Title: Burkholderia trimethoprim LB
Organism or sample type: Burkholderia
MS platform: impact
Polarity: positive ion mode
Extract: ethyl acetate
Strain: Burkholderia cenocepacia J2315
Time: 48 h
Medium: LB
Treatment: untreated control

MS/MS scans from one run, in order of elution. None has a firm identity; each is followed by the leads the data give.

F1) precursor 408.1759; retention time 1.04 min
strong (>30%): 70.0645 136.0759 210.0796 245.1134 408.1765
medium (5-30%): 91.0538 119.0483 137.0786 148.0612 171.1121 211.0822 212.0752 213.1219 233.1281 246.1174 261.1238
[M+H]+ of C19H25N3O7; probably Tyr-Pro-Glu, NC(Cc1ccc(O)cc1)C(=O)N1CCCC1C(=O)NC(CCC(=O)O)C(=O)O or a near isomer.
Structure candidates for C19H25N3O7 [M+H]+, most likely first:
- Tyr-Pro-Glu, NC(Cc1ccc(O)cc1)C(=O)N1CCCC1C(=O)NC(CCC(=O)O)C(=O)O: 74%
- something else: 26%
Peak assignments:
- 408.1765 C19H26N3O7+ precursor
- 261.1238 C14H17N2O3+ (C5H9NO4 lost)
- 245.1134 C10H17N2O5+ (C9H9NO2 lost)
- 233.1281 C13H17N2O2+ (C6H9NO5 lost)
- 213.1219 C10H17N2O3+ (C9H9NO4 lost)
- 212.0752 C6H14NO7+ (C13H12N2 lost)
- 171.1121 C8H15N2O2+
- 136.0759 C8H10NO+
- 119.0483 C8H7O+
- 91.0538 C7H7+
- 70.0645 C4H8N+

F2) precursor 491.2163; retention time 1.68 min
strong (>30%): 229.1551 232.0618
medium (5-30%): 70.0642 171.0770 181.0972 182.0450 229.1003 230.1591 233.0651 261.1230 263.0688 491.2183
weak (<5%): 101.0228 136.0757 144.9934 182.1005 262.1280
Ion formula probably C20H35N4O8S+. The call may need more than this one scan.
Peak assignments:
- 491.2183 C20H35N4O8S+ precursor
- 261.1230 C14H17N2O3+
- 229.1551 C11H21N2O3+
- 182.0450 C8H8NO4+
- 181.0972 C9H13N2O2+
- 136.0757 C8H10NO+
- 101.0228 C4H5O3+
- 70.0642 C4H8N+

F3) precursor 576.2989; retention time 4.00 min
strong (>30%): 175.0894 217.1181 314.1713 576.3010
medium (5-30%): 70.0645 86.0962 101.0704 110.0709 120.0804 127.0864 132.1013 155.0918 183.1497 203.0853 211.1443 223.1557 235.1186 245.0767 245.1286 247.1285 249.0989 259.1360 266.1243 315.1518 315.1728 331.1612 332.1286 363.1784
Fragments with one fitting formula: 155.0918 C6H11N4O+, 120.0804 C8H10N+, 101.0704 C4H9N2O+, 86.0962 C5H12N+, 70.0645 C4H8N+. Commonly read as 86.0962 (leucine or isoleucine immonium), 70.0645 (proline immonium), though other structures fit. No formula scored well. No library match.
